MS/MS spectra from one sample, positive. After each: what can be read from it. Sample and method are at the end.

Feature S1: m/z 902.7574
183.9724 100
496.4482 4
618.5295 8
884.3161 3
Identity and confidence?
Ion formula probably C52H105NO8P+. This scan alone may not settle the call. Some main peaks are unassigned, so the spectrum may be mixed. Elutes at 26.7 min.

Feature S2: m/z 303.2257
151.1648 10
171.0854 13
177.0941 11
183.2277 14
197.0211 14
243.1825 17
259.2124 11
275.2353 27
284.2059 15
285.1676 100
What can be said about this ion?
Ion formula probably C13H32N2NaO4+. Another ion of the same compound would help confirm this. Some main peaks are unassigned, so the spectrum may be mixed. Elutes at 26.4 min.

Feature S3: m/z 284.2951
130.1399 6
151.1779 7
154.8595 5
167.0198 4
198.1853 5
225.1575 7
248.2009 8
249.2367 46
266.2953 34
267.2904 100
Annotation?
Ion formula probably C18H38NO+. Elutes at 26.4 min.

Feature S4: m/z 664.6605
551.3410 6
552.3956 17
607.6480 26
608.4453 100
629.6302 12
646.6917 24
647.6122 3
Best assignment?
Ion formula probably C43H86NO3+. This scan alone may not settle the call. Some main peaks are unassigned, so the spectrum may be mixed. Elutes at 25.9 min.

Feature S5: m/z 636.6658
97.1014 3
268.3008 100 C18H38N+
286.3113 17 C18H40NO+
368.3897 26 C24H50NO+
618.6564 57 C42H84NO+ loss of H2O
Which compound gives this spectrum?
Tentatively N-[(2S,3R)-3-hydroxyoctadecan-2-yl]tetracosanamide, CCCCCCCCCCCCCCCCCCCCCCCC(=O)NC(C)C(O)CCCCCCCCCCCCCCC or a related isomer (C42H85NO2, [M+H]+). (p = 0.53). Elutes at 26.2 min.
Chance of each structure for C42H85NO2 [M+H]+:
N-[(2S,3R)-3-hydroxyoctadecan-2-yl]tetracosanamide, CCCCCCCCCCCCCCCCCCCCCCCC(=O)NC(C)C(O)CCCCCCCCCCCCCCC: 53%
N-(1-hydroxyoctadecan-2-yl)tetracosanamide, CCCCCCCCCCCCCCCCCCCCCCCC(=O)NC(CO)CCCCCCCCCCCCCCCC: 5%
not listed: 42%

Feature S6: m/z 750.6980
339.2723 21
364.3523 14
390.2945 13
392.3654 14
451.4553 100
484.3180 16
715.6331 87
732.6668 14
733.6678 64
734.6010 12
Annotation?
Ion formula probably C47H92NO5+. Elutes at 26.7 min.

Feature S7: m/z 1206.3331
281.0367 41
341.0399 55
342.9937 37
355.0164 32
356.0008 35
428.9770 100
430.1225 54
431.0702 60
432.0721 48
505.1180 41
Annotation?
Likely siloxane background ion. This scan alone may not settle the call. (p = 0.93). Elutes at 26.0 min.

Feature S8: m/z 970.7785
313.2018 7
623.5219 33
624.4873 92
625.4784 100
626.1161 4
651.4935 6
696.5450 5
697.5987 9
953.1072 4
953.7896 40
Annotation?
Ion formula probably C63H102NO6+. What was isolated is the M+2 isotope of that ion. Elutes at 26.8 min.

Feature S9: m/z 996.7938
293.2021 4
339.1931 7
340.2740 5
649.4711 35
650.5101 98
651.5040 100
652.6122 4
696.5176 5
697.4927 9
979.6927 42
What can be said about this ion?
The ion is C65H104NO6+. What was isolated is the M+2 isotope of that ion. Elutes at 26.8 min.

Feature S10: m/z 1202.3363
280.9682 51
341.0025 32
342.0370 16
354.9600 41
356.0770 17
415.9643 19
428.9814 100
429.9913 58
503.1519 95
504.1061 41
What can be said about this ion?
Likely siloxane background ion. This scan alone may not settle the call. (p = 0.93). Elutes at 26.1 min.

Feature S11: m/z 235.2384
118.1229 100 C6H16NO+
132.1388 6 C7H18NO+
Annotation?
Ion formula probably C12H31N2O2+. (p = 0.71). Elutes at 26.7 min.

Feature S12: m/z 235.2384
118.1228 100 C6H16NO+
132.1382 8 C7H18NO+
What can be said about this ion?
Ion formula probably C12H31N2O2+. (p = 0.71). Elutes at 26.1 min.

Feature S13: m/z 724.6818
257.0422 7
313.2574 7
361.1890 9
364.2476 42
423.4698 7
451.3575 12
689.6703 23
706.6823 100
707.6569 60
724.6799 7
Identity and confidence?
Ion formula probably C45H90NO5+. Elutes at 26.7 min.

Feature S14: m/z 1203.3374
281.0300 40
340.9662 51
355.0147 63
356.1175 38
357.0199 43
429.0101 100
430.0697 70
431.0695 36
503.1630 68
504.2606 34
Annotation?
Likely siloxane background ion. This scan alone may not settle the call. (p = 0.93). Elutes at 26.0 min.

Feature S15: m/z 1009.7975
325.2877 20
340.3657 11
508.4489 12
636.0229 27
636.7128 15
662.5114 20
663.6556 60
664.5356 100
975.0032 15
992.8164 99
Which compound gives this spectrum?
Ion formula probably C65H105N2O6+. Another ion of the same compound would help confirm this. Elutes at 26.8 min.

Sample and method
Source: Homo sapiens
Mass spectrometer: LTQ Orbitrap Velos
Preparation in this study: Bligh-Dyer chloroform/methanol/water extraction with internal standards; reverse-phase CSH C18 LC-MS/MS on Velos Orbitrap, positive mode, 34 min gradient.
Sample: material: cells; strain: HEK293T-ACE2; treatment: mock infection
Dataset: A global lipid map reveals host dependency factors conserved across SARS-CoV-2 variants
